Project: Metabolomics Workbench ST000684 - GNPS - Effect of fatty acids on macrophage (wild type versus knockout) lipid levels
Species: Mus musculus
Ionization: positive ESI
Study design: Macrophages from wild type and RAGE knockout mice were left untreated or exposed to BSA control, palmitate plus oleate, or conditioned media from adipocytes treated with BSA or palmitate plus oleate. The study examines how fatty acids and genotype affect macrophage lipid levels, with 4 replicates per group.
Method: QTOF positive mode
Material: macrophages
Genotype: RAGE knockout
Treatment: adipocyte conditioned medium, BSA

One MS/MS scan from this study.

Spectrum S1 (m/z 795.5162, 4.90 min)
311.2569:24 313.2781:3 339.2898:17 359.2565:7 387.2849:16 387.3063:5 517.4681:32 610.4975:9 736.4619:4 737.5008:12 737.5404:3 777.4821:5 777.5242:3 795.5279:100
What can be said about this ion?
Ion formula probably C44H76O10P+. A better scan would help confirm this.
